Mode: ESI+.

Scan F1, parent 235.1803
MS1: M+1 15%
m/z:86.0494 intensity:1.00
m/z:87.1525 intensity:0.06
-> Ion formula probably C14H23N2O+. This scan alone may not settle the call. Some main peaks are unassigned, so the spectrum may be mixed. RT = 3262 s Collision energy 35.

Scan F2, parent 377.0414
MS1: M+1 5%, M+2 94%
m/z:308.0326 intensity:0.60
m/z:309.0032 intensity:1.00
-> Reads as inorganic or metal-containing ion. This scan alone may not settle the call. RT = 3263 s Collision energy 35.

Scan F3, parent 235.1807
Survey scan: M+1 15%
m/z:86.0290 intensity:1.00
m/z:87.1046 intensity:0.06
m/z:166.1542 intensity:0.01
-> Ion formula probably C14H23N2O+. This scan alone may not settle the call. Some main peaks are unassigned, so the spectrum may be mixed. RT = 3264 s Collision energy 35.

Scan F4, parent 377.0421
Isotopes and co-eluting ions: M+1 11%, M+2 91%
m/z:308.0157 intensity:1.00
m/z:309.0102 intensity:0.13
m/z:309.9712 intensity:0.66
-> Reads as inorganic or metal-containing ion. This scan alone may not settle the call. RT = 3265 s Collision energy 35.

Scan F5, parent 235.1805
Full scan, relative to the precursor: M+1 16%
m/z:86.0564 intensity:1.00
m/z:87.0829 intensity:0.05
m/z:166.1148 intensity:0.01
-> Ion formula probably C14H23N2O+. This scan alone may not settle the call. Some main peaks are unassigned, so the spectrum may be mixed. RT = 3266 s Collision energy 35.

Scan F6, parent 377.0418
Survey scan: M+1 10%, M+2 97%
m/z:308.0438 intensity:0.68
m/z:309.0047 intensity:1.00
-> Reads as inorganic or metal-containing ion. This scan alone may not settle the call. RT = 3267 s Collision energy 35.

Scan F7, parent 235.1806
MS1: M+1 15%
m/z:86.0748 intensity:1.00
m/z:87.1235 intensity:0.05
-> Ion formula probably C14H23N2O+. This scan alone may not settle the call. Some main peaks are unassigned, so the spectrum may be mixed. RT = 3268 s Collision energy 35.

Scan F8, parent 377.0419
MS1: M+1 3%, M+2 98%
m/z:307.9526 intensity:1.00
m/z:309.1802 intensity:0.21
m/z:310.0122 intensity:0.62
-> Reads as inorganic or metal-containing ion. This scan alone may not settle the call. RT = 3268 s Collision energy 35.

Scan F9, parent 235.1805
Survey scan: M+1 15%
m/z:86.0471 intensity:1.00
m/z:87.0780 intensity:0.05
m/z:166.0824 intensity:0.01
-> Ion formula probably C14H23N2O+. RT = 3270 s Collision energy 35.

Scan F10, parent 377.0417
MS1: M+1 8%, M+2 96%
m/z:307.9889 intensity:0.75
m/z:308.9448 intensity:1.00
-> Reads as inorganic or metal-containing ion. This scan alone may not settle the call. RT = 3271 s Collision energy 35.

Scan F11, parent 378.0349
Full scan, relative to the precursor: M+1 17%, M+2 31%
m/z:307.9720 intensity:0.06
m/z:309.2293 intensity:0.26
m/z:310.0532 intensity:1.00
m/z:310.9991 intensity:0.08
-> Reads as inorganic or metal-containing ion. This scan alone may not settle the call. RT = 3271 s Collision energy 35.

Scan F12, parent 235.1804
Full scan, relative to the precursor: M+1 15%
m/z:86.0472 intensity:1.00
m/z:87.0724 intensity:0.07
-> Ion formula probably C14H23N2O+. RT = 3272 s Collision energy 35.

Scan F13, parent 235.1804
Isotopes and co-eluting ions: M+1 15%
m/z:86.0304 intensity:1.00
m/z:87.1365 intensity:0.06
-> Ion formula probably C14H23N2O+. This scan alone may not settle the call. Some main peaks are unassigned, so the spectrum may be mixed. RT = 3273 s Collision energy 35.

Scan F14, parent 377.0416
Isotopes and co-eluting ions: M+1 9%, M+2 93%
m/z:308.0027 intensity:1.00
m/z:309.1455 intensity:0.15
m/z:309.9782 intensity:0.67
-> Reads as inorganic or metal-containing ion. This scan alone may not settle the call. RT = 3274 s Collision energy 35.

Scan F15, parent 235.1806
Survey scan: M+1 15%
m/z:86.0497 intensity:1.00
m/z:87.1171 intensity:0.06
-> Ion formula probably C14H23N2O+. Some main peaks are unassigned, so the spectrum may be mixed. RT = 3275 s Collision energy 35.

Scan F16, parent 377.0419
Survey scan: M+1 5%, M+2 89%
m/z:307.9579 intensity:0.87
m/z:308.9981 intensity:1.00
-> Reads as inorganic or metal-containing ion. This scan alone may not settle the call. RT = 3276 s Collision energy 35.

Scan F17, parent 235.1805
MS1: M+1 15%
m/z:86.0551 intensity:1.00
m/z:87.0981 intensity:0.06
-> Ion formula probably C14H23N2O+. Some main peaks are unassigned, so the spectrum may be mixed. RT = 3277 s Collision energy 35.

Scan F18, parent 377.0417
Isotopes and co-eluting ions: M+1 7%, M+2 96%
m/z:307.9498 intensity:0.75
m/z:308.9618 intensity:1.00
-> Reads as inorganic or metal-containing ion. This scan alone may not settle the call. RT = 3278 s Collision energy 35.

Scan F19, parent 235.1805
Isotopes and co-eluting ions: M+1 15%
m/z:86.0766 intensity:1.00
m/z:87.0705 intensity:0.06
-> Ion formula probably C14H23N2O+. Some main peaks are unassigned, so the spectrum may be mixed. RT = 3279 s Collision energy 35.

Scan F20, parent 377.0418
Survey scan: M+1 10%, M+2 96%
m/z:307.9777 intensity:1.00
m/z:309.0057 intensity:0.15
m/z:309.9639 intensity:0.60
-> Reads as inorganic or metal-containing ion. This scan alone may not settle the call. RT = 3279 s Collision energy 35.

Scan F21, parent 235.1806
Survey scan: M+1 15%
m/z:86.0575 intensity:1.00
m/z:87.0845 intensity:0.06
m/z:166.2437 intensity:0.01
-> Ion formula probably C14H23N2O+. This scan alone may not settle the call. Some main peaks are unassigned, so the spectrum may be mixed. RT = 3281 s Collision energy 35.

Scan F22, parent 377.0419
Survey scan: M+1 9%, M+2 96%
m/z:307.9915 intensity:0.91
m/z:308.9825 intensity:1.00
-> Reads as inorganic or metal-containing ion. This scan alone may not settle the call. RT = 3282 s Collision energy 35.

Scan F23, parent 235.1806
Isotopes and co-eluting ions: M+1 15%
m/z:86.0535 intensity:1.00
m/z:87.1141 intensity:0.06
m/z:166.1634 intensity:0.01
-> Ion formula probably C14H23N2O+. This scan alone may not settle the call. Some main peaks are unassigned, so the spectrum may be mixed. RT = 3283 s Collision energy 35.

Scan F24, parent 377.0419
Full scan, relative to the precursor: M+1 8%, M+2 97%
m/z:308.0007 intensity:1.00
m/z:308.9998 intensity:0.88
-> Reads as inorganic or metal-containing ion. This scan alone may not settle the call. RT = 3283 s Collision energy 35.

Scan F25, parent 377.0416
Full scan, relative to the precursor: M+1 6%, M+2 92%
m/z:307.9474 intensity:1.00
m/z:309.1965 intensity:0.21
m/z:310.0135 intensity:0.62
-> Reads as inorganic or metal-containing ion. This scan alone may not settle the call. RT = 3285 s Collision energy 35.

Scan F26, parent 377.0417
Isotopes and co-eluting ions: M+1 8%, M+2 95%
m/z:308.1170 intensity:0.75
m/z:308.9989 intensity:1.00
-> Reads as inorganic or metal-containing ion. This scan alone may not settle the call. RT = 3287 s Collision energy 35.

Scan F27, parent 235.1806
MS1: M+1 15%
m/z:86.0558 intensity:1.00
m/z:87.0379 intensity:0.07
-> Ion formula probably C14H23N2O+. Some main peaks are unassigned, so the spectrum may be mixed. RT = 3288 s Collision energy 35.

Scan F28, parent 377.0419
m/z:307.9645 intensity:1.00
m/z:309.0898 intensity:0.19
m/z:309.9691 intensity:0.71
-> Reads as inorganic or metal-containing ion. This scan alone may not settle the call. RT = 3289 s Collision energy 35.

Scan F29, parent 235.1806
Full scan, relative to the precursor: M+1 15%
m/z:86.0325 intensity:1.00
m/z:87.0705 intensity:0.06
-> Ion formula probably C14H23N2O+. Some main peaks are unassigned, so the spectrum may be mixed. RT = 3290 s Collision energy 35.

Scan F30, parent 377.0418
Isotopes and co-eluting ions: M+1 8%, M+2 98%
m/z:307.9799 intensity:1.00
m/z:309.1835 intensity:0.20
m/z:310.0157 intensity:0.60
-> Reads as inorganic or metal-containing ion. This scan alone may not settle the call. RT = 3291 s Collision energy 35.

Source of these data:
Listed for the study as a whole: Jatropha curcas, blank sample
Acquired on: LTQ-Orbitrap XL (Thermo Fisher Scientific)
Run details: organism: Jatropha curcas; dev stage: stage 1 (female flower-buds); tissue: fruit; isolate: KDRI2022_SE15_JC0001
Data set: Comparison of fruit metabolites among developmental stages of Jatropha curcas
